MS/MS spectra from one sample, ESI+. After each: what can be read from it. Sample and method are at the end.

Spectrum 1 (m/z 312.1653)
++++ [above 60% of base peak]	87.0443 [C4H7O2+]
+++ [25-60%]	175.0968 [C8H15O4+]
++ [5-25%]	131.0705 [C6H11O3+] 263.1493 280.1758
+ [below 5%]	89.0599 [C4H9O2+] 99.0442 [C5H7O2+] 157.0864 235.1176
Interpretation: Tentative composition C12H26NO8+. Confidence 0.63. Eluted at 4.0 min.

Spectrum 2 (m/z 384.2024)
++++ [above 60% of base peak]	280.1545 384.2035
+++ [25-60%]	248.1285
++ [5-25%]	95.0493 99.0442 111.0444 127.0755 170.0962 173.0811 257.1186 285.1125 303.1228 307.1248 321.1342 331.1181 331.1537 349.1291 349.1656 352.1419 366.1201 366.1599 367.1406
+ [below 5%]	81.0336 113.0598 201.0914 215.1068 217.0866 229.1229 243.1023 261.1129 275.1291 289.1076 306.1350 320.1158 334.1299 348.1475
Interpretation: Candidate ion formulas, none certain: C19H30NO7+ (score 0.42, explains 71%). By mass alone: 170.0962 C12H12N+, 127.0755 C7H11O2+, 111.0444 C6H7O2+, 99.0442 C5H7O2+, 95.0493 C6H7O+. Eluted at 4.0 min.

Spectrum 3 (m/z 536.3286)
++++ [above 60% of base peak]	87.0443 [C4H7O2+]
+++ [25-60%]	89.0599 [C4H9O2+]
++ [5-25%]	95.0494 [C6H7O+] 113.0599 [C6H9O2+] 131.0704 [C6H11O3+] 133.0862 [C6H13O3+] 175.0968 [C8H15O4+] 177.1127 [C8H17O4+]
+ [below 5%]	117.0911 [C6H13O2+] 139.0757 157.0869 201.1125 212.1188 219.1240 447.3477 483.2801
Interpretation: C22H50NO13+; most likely C22H46O13 as [M+NH4]+. No structure assigned. Class: Organooxygen compounds. Confidence 0.84. Eluted at 4.0 min.

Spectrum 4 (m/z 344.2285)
++++ [above 60% of base peak]	87.0443 [C4H7O2+]
+++ [25-60%]	175.0968 [C8H15O4+]
++ [5-25%]	131.0704 [C6H11O3+] 263.1499 [C12H23O6+ loss of C2H11NO2]
+ [below 5%]	89.0600 157.0862 291.1226 309.0963 309.1327
Interpretation: Tentatively heptaethylene glycol, OCCOCCOCCOCCOCCOCCOCCO (C14H30O8, [M+NH4]+). Confidence 0.69. Eluted at 4.1 min.
Ranked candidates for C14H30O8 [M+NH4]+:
- heptaethylene glycol, OCCOCCOCCOCCOCCOCCOCCO 0.69
- not listed 0.31

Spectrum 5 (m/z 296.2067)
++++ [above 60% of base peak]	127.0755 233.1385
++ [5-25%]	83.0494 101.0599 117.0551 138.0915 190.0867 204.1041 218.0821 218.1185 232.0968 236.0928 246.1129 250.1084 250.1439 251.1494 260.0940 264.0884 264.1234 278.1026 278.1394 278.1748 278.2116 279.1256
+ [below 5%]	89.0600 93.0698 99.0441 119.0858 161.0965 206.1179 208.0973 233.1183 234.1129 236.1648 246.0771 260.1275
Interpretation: Candidate ion formulas, none certain: C13H30NO6+ (score 0.23, explains 43%). Neutral losses: C2H7N to 251.1494. By mass alone: 83.0494 C5H7O+. Eluted at 4.1 min.

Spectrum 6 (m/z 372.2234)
++++ [above 60% of base peak]	117.0548 [C5H9O3+]
+++ [25-60%]	89.0599 [C4H9O2+ (piece *CCOCCO)]
++ [5-25%]	133.0861 [C6H13O3+ (piece *CCOCCOCCO)] 161.0811 [C7H13O4+] 177.1124 [C8H17O4+ (piece *CCOCCOCCOCCO)] 355.1971 [C15H31O9+ loss of NH3]
+ [below 5%]	87.0443 372.2199 [C15H34NO9+ precursor]
Interpretation: Likely COC(=O)COCCOCCOCCOCCOCCOCCO (C15H30O9, [M+NH4]+). Class: Carboxylic acids and derivatives. Confidence 0.73. Eluted at 4.1 min.
Ranked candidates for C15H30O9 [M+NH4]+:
- COC(=O)COCCOCCOCCOCCOCCOCCO 0.73
- O=C(O)CCOCCOCCOCCOCCOCCOCCO 0.05
- not listed 0.22

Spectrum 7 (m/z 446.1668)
++++ [above 60% of base peak]	117.0549 [C5H9O3+] 365.1219 393.1123 411.1230
+++ [25-60%]	89.0599 [C4H9O2+] 133.0859 [C6H13O3+] 243.1016 [C15H15O3+] 273.1122 [C16H17O4+] 277.1071 [C15H17O5+] 287.0919 [C16H15O5+] 301.1074 [C17H17O5+] 305.1013 [C16H17O6+] 319.1176 [C17H19O6+] 329.1389 333.0964 [C17H17O7+] 337.1288 [C17H21O7+] 347.1124 [C18H19O7+ loss of CH9NO4] 347.1500 351.1074 [C17H19O8+ loss of C2H9NO3] 365.1649 375.1024 375.1494 383.1345 [C18H23O9+ loss of CH5NO2] 393.1633 [C16H27NO10+•] 411.1685 414.1682
++ [5-25%]	185.0963 [C13H13O+] 215.1071 [C14H15O2+] 217.0867 [C13H13O3+] 259.0975 315.1227 [C18H19O5+] 323.1125 [C16H19O7+] 333.1337 [C18H21O6+] 369.1178 [C17H21O9+ loss of C2H7NO2] 379.1018 [C18H19O9+ loss of CH9NO2] 429.1418
Interpretation: The ion is C19H28NO11+. Confidence 0.95. Eluted at 4.1 min.

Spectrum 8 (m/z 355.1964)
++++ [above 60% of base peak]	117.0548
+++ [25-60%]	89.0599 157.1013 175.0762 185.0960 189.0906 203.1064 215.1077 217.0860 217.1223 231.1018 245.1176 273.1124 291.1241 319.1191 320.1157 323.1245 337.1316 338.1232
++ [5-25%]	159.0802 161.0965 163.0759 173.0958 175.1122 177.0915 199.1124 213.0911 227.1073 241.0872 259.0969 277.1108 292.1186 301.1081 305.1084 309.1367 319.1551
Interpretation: The ion is C15H31O9+. Another ion of the same compound would help confirm this. Some main peaks are unassigned, so the spectrum may be mixed. Eluted at 4.1 min.

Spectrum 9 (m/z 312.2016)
++++ [above 60% of base peak]	89.0598 [C4H9O2+] 277.1647 [C13H25O6+ loss of H2O + NH3]
+++ [25-60%]	127.0755 [C7H11O2+] 133.0860 [C6H13O3+] 177.1124 [C8H17O4+]
++ [5-25%]	101.0598 [C5H9O2+]
+ [below 5%]	83.0493 87.0442 145.0860
Interpretation: C13H30NO7+; most likely C13H26O7 as [M+NH4]+. No structure assigned. Confidence 0.78. Eluted at 4.1 min.

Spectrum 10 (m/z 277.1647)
++++ [above 60% of base peak]	89.0599 [C4H9O2+] 127.0756 [C7H11O2+]
+++ [25-60%]	133.0861 [C6H13O3+]
++ [5-25%]	83.0494 [C5H7O+] 101.0599 [C5H9O2+] 177.1125 [C8H17O4+] 277.1607
+ [below 5%]	87.0442 145.0861 259.1423
Interpretation: C13H25O6+; most likely C13H24O6 as [M+H]+. No structure assigned. Confidence 0.71. Eluted at 4.1 min.

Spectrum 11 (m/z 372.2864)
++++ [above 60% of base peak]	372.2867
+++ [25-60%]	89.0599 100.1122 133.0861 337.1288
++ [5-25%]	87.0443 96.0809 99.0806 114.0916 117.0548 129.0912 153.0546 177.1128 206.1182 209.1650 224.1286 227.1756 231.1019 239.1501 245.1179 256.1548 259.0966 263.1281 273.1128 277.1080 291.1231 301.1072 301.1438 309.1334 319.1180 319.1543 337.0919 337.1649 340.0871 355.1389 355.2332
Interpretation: C19H38N3O4+; most likely C19H37N3O4 as [M+H]+. No structure assigned. Eluted at 4.2 min.

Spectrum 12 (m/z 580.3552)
++++ [above 60% of base peak]	87.0443 [C4H7O2+]
+++ [25-60%]	89.0599 [C4H9O2+] 113.0599 [C6H9O2+] 133.0862 [C6H13O3+]
++ [5-25%]	95.0492 [C6H7O+] 131.0706 [C6H11O3+] 157.0862 [C8H13O3+] 177.1125 [C8H17O4+]
+ [below 5%]	117.0914 [C6H13O2+] 139.0758 175.0971 [C8H15O4+] 201.1132 219.1237 447.3481 527.3076
Interpretation: Tentative composition C24H54NO14+. Class: Organooxygen compounds. Confidence 0.66. Eluted at 4.2 min.
Ranked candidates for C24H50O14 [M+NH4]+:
- OCCOCCOCCOCCOCCOCCOCCOCCOCCOCCOCCOCCOO 0.20
- OCCOCCOCCOCCOCCOCCOOCCOCCOCCOCCOCCOCCO 0.04
- not listed 0.76

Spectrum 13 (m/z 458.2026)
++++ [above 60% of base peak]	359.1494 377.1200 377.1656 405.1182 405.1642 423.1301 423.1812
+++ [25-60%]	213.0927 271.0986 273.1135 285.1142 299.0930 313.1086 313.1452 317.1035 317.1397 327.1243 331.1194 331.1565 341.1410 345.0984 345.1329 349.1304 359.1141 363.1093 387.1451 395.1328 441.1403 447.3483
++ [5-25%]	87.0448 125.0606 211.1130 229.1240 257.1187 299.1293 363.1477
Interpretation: The ion is C21H32NO10+. Eluted at 4.3 min.

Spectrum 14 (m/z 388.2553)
++++ [above 60% of base peak]	87.0443 [C4H7O2+]
+++ [25-60%]	131.0706 [C6H11O3+]
++ [5-25%]	89.0600 [C4H9O2+] 95.0493 [C6H7O+] 113.0599 [C6H9O2+] 133.0863 [C6H13O3+] 175.0972 [C8H15O4+] 219.1021 219.1237 247.0969 261.1130 289.1080 289.1439 293.1028 307.1194 307.1792 317.1392 321.0975 325.1280 335.1132 335.1501 353.1245 353.1609 371.1320 388.2509 [C16H38NO9+ precursor]
+ [below 5%]	201.0918 [C13H13O2+] 205.0868 [C12H13O3+] 229.0865 233.1174 245.1176 265.1075 275.0925 279.1235 311.1138 317.1025 339.1079
Interpretation: Tentatively Octaethylene glycol, OCCOCCOCCOCCOCCOCCOCCOCCO (C16H34O9, [M+NH4]+). Confidence 0.56. Eluted at 4.3 min.
Ranked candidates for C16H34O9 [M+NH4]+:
- Octaethylene glycol, OCCOCCOCCOCCOCCOCCOCCOCCO 0.56
- not listed 0.44

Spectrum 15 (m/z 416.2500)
++++ [above 60% of base peak]	117.0548 [C5H9O3+]
+++ [25-60%]	89.0599 [C4H9O2+] 133.0862 [C6H13O3+]
++ [5-25%]	87.0443 [C4H7O2+] 161.0813 [C7H13O4+] 177.1125 [C8H17O4+] 363.1433 381.1160 381.1543 399.2204
+ [below 5%]	99.0807 275.0941 275.1270 285.1114 289.1065 299.1270 303.0853 303.1219 307.1159 317.1013 317.1381 321.0965 321.1327 335.1111 335.1485 345.1330 353.1219 363.1060 399.1638 399.2613
Interpretation: [M+NH4]+ of C17H34O10; a weak lead is COC(=O)COCCOCCOCCOCCOCCOCCOCCO or something close to it. Class: Carboxylic acids and derivatives. Confidence 0.52. Eluted at 4.4 min.
Ranked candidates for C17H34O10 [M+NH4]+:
- COC(=O)COCCOCCOCCOCCOCCOCCOCCO 0.38
- not listed 0.62

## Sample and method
Source given for the study: environmental samples
Acquired on: Q Exactive
Preparation in this study: Water samples extracted by solid-phase extraction (PPL), analyzed by LC-MS/MS on a Q Exactive, positive-mode data-dependent acquisition.
Sample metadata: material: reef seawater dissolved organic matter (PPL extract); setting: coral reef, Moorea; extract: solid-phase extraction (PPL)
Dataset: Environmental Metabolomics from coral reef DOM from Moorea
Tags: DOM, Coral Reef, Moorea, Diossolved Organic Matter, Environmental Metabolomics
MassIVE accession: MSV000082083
